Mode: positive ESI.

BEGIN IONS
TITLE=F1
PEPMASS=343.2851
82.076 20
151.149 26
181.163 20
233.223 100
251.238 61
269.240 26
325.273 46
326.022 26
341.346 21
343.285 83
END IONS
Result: Tentative composition C20H39O4+. Retention time: 7.0 min.

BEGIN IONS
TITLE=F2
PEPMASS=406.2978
122.033 2
140.038 100 C3H10NO3S+
140.105 1
141.039 5
142.037 4
296.131 2
324.322 2
331.217 2
390.238 2
406.300 44 precursor
END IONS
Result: Likely formula C21H43NO4S ([M+H]+, ion C21H44NO4S+). (p = 0.75). Retention time: 7.1 min.
Possible structures for C21H43NO4S [M+H]+ (probability): 50% 2-[methyl(octadecanoyl)amino]ethanesulfonic acid, CCCCCCCCCCCCCCCCCC(=O)N(C)CCS(=O)(=O)O | 50% other

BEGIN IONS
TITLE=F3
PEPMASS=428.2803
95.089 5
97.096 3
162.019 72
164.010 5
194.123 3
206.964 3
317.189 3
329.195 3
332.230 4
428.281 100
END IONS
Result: Likely formula C21H43NO4S ([M+Na]+, ion C21H43NNaO4S+). Class: Fatty Acyls. Another ion of the same compound would help confirm this. (p = 0.70). Retention time: 7.1 min.

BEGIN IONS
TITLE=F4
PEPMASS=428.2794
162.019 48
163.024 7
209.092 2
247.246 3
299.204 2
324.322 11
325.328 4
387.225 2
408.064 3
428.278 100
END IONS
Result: Tentative composition C21H43NNaO4S+. (p = 0.70). Retention time: 7.1 min.
Possible structures for C21H43NO4S [M+Na]+ (probability): 51% 2-[methyl(octadecanoyl)amino]ethanesulfonic acid, CCCCCCCCCCCCCCCCCC(=O)N(C)CCS(=O)(=O)O | 49% other

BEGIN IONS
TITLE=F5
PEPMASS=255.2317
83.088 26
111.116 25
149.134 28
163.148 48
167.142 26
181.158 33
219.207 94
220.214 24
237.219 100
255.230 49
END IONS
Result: Fragments with one fitting formula: 111.116 C8H15+. Retention time: 7.2 min.

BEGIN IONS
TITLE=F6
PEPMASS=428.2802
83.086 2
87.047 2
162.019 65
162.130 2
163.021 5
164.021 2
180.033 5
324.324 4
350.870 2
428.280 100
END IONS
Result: Tentative composition C21H43NNaO4S+. Retention time: 7.2 min.

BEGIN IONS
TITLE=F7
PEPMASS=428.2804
162.019 39
163.019 4
164.019 4
180.031 3
203.097 2
211.208 3 C14H27O+
255.234 14 C16H31O2+
256.232 4
324.326 3 C21H42NO+
428.282 100 precursor
END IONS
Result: Likely formula C21H43NO4S ([M+Na]+, ion C21H43NNaO4S+). Another ion of the same compound would help confirm this. (p = 0.82). Retention time: 7.2 min.

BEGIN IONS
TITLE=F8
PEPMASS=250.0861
105.032 4 C7H5O+
177.069 12 C14H9+ (C2H3NO2 lost)
182.091 10
203.075 14
204.084 19
207.080 11 C15H11O+ (HNCO lost)
223.098 4
232.076 100 C16H10NO+ (H2O lost)
233.078 31
250.087 43 precursor
END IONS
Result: Tentatively 2-Cyano-3,3-diphenylacrylic acid, N#CC(C(=O)O)=C(c1ccccc1)c1ccccc1 (C16H11NO2, [M+H]+). (p = 0.65). Retention time: 7.3 min.
Possible structures for C16H11NO2 [M+H]+ (probability): 65% 2-Cyano-3,3-diphenylacrylic acid, N#CC(C(=O)O)=C(c1ccccc1)c1ccccc1 | 35% other

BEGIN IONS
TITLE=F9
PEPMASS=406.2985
107.086 3
137.132 3
140.038 100 C3H10NO3S+
178.126 3
325.338 3
337.261 4
391.342 4
403.364 3
404.317 37
406.299 43 precursor
END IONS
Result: Tentative composition C21H44NO4S+. (p = 0.59). Retention time: 7.4 min.
Possible structures for C21H43NO4S [M+H]+ (probability): 38% 2-[methyl(octadecanoyl)amino]ethanesulfonic acid, CCCCCCCCCCCCCCCCCC(=O)N(C)CCS(=O)(=O)O | 5% 2-[methyl(16-methylheptadecanoyl)amino]ethanesulfonic acid, CC(C)CCCCCCCCCCCCCCC(=O)N(C)CCS(=O)(=O)O | 4% 3-(octadecanoylamino)propane-1-sulfonic acid, CCCCCCCCCCCCCCCCCC(=O)NCCCS(=O)(=O)O | 53% other

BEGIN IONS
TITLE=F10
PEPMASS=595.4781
129.129 14 C8H17O+
145.122 100 C8H17O2+
163.129 19
217.180 63 C12H25O3+
289.239 32 C16H33O4+
307.248 20 C16H35O5+
309.277 22 C20H37O2+
361.293 27 C20H41O5+
362.304 14
595.484 42 precursor
END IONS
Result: Tentative composition C32H67O9+. (p = 0.78). Retention time: 7.4 min.
Possible structures for C32H66O9 [M+H]+ (probability): 20% OCCCCOCCCCOCCCCOCCCCOCCCCOCCCCOCCCCOCCCCO | 15% CCC(O)COC(CC)COC(CC)COC(CC)COC(CC)COC(CC)COC(CC)COC(CC)CO | 65% other

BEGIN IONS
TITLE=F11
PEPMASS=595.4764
145.123 100 C8H17O2+
146.125 26
163.133 20 C8H19O3+
217.179 59 C12H25O3+
235.190 17 C12H27O4+
255.230 55 C16H31O2+
289.239 45 C16H33O4+
307.250 17 C16H35O5+
361.297 31 C20H41O5+
595.473 28 precursor
END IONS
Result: Tentatively OCCCCOCCCCOCCCCOCCCCOCCCCOCCCCOCCCCOCCCCO (C32H66O9, [M+H]+). (p = 0.51). Retention time: 7.4 min.
Possible structures for C32H66O9 [M+H]+ (probability): 51% OCCCCOCCCCOCCCCOCCCCOCCCCOCCCCOCCCCOCCCCO | 49% other

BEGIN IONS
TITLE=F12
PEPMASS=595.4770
145.122 78 C8H17O2+
163.134 18 C8H19O3+
217.179 71 C12H25O3+
235.190 14 C12H27O4+
255.231 100 C16H31O2+
256.236 29
289.238 30 C16H33O4+
307.244 20 C23H31+
309.278 27 C20H37O2+
595.475 35 precursor
END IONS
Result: Tentatively OCCCCOCCCCOCCCCOCCCCOCCCCOCCCCOCCCCOCCCCO (C32H66O9, [M+H]+). (p = 0.51). Retention time: 7.4 min.
Possible structures for C32H66O9 [M+H]+ (probability): 51% OCCCCOCCCCOCCCCOCCCCOCCCCOCCCCOCCCCOCCCCO | 49% other

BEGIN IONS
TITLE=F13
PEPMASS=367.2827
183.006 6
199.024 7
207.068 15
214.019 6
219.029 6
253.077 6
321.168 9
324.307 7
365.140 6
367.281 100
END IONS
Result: Ion formula C20H40NaO4+; adduct and structure open. Another ion of the same compound would help confirm this. Retention time: 7.5 min.

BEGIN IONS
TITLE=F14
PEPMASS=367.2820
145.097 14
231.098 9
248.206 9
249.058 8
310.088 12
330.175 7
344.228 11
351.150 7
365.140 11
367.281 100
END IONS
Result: Tentative composition C20H40NaO4+. Another ion of the same compound would help confirm this. Retention time: 7.6 min.

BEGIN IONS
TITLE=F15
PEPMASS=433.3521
103.075 17 C5H11O2+
178.120 17
262.872 13
283.265 100 C18H35O2+
284.280 15
293.168 14
349.294 15 C19H41O5+ (C5H8O lost)
431.261 34
431.309 12
433.352 16 precursor
END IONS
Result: Tentatively 2-[2-[2-(2-hydroxyethoxy)ethoxy]ethoxy]ethyl hexadecanoate, CCCCCCCCCCCCCCCC(=O)OCCOCCOCCOCCO or a related isomer (C24H48O6, [M+H]+). This scan alone may not settle the call. (p = 0.60). Retention time: 7.7 min.
Possible structures for C24H48O6 [M+H]+ (probability): 60% 2-[2-[2-(2-hydroxyethoxy)ethoxy]ethoxy]ethyl hexadecanoate, CCCCCCCCCCCCCCCC(=O)OCCOCCOCCOCCO | 40% other

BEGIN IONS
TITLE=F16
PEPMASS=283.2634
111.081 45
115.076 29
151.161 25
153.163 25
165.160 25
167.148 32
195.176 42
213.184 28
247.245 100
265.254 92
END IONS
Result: Likely formula C18H34O2 ([M+H]+, ion C18H35O2+). Retention time: 7.7 min.

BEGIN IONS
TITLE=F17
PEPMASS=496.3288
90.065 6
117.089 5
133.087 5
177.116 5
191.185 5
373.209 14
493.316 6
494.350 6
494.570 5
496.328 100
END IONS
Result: Not annotated. Retention time: 7.7 min.

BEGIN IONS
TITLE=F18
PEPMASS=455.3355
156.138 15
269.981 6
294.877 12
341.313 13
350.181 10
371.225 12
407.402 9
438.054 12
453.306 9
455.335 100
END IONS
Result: Ion formula C24H48NaO6+; adduct and structure open. Another ion of the same compound would help confirm this. Retention time: 7.7 min.

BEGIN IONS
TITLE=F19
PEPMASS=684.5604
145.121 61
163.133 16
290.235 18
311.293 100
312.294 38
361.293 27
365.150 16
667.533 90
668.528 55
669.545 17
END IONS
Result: Neutral losses: NH3 to 667.533. Formula candidates: C43H74NO5+, score 0.56; C38H74N3O7+, score 0.10. The first would be C43H70O5 as [M+NH4]+. If C43H74NO5+: main product ions: 668.528 C42H70NO5+, 667.533 C43H71O5+, 311.293 C20H39O2+, 290.235 C15H32NO4+, 163.133 C8H19O3+, 145.121 C8H17O2+. Retention time: 7.9 min.

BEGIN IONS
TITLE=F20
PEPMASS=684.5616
145.122 22 C8H17O2+
163.134 13 C8H19O3+
217.181 27 C12H25O3+
235.190 12 C12H27O4+
289.237 18 C16H33O4+
311.295 46 C20H39O2+
361.296 17 C20H41O5+
667.540 82 C36H75O10+ (NH3 lost)
668.538 31 C35H74NO10+ (CH4 lost)
684.558 100 precursor
END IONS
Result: Tentative composition C36H78NO10+. This spectrum alone may not be enough to confirm it. (p = 0.63). Retention time: 7.9 min.

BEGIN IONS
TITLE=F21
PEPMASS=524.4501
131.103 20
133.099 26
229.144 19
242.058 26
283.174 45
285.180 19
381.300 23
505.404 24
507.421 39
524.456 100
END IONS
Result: Ion formula C28H62NO7+; adduct and structure open. This scan alone may not settle the call. Retention time: 7.9 min.

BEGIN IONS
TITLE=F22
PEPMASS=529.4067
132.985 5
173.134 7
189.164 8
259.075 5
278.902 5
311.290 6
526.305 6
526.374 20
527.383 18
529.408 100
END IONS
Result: Tentative composition C28H58NaO7+. Another ion of the same compound would help confirm this. Retention time: 8.0 min.

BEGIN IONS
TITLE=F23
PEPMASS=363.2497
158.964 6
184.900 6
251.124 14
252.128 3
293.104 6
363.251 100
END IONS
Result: Tentatively Bis(2-ethylhexyl), CCCCC(CC)COC(=O)C=CC(=O)OCC(CC)CCCC or a related isomer (C20H36O4, [M+Na]+). Retention time: 8.0 min.

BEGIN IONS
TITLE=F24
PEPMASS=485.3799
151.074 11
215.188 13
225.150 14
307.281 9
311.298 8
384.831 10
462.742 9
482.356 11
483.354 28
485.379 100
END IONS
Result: Tentative composition C26H54NaO6+. Another ion of the same compound would help confirm this. Retention time: 8.0 min.

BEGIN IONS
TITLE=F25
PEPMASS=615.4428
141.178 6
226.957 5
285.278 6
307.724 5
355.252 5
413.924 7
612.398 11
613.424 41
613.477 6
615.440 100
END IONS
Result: Ion formula C32H64NaO9+; adduct and structure open. Another ion of the same compound would help confirm this. Retention time: 8.2 min.

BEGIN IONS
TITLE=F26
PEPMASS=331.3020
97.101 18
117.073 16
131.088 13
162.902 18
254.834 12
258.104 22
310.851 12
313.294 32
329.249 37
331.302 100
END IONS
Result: Neutral losses: H2O to 313.294. Fragments with one fitting formula: 97.101 C7H13+. Retention time: 8.2 min.

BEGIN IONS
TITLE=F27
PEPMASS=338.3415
93.072 4
110.110 4
170.185 4
226.211 4
240.268 4 C16H34N+ (C6H10O lost)
282.278 4 C18H36NO+ (C4H8 lost)
296.334 5 C20H42N+ (C2H2O lost)
297.290 5
321.314 21 C22H41O+ (NH3 lost)
338.341 100 precursor
END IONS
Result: Tentative composition C22H44NO+. (p = 0.86). Retention time: 8.4 min.

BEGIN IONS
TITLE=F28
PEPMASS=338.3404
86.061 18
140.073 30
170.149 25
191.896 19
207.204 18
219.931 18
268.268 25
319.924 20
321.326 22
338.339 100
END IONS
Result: Ion formula C22H44NO+; adduct and structure open. This scan alone may not settle the call. Retention time: 8.4 min.

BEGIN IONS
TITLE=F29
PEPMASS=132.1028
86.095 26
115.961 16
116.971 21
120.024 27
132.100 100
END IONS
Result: Likely formula C6H13NO2 ([M+H]+, ion C6H14NO2+). Retention time: 8.5 min.

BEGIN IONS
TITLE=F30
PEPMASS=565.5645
281.302 6
282.277 71 C18H36NO+
283.283 11
284.288 6
299.302 17 C18H39N2O+
309.327 11 C20H41N2+
310.310 56 C20H40NO+
311.313 12
327.332 14
565.565 100 precursor
END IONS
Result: Likely N-[2-(hexadecanoylamino)ethyl]octadecanamide, CCCCCCCCCCCCCCCCCC(=O)NCCNC(=O)CCCCCCCCCCCCCCC or a close isomer (C36H72N2O2, [M+H]+). This scan alone may not settle the call. (p = 0.74). Retention time: 8.6 min.
Possible structures for C36H72N2O2 [M+H]+ (probability): 74% N-[2-(hexadecanoylamino)ethyl]octadecanamide, CCCCCCCCCCCCCCCCCC(=O)NCCNC(=O)CCCCCCCCCCCCCCC | 26% other

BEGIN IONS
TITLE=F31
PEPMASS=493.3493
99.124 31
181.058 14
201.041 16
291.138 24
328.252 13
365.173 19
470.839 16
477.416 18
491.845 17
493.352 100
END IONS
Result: Tentative composition C27H50NaO6+. This scan alone may not settle the call. Much of the strong signal is not assigned to this ion. Retention time: 8.8 min.

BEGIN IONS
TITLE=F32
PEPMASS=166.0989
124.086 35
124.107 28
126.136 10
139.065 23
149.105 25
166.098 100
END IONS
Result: Tentative composition C8H12N3O+. This scan alone may not settle the call. Retention time: 8.8 min.

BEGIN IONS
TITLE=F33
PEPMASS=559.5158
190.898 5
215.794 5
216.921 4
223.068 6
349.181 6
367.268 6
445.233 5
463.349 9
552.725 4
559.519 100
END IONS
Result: Ion formula C34H68N2NaO2+; adduct and structure open. Another ion of the same compound would help confirm this. Retention time: 8.8 min.

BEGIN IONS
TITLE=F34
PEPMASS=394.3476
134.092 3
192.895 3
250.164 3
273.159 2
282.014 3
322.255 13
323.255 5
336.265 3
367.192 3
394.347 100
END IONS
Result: Tentatively DODPA, CC(C)(C)CC(C)(C)c1ccc(Nc2ccc(C(C)(C)CC(C)(C)C)cc2)cc1 or a related isomer (C28H43N, [M+H]+). Retention time: 9.0 min.

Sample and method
Species: Homo sapiens
MS platform: maXis
Preparation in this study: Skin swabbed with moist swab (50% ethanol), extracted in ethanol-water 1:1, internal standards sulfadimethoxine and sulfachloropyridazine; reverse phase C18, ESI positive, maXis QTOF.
This injection: clinical group: healthy; method: C18 reverse phase, ESI positive, maXis; extract: ethanol-water 1:1; material: facial skin swab
Study: Shiseido skin samples
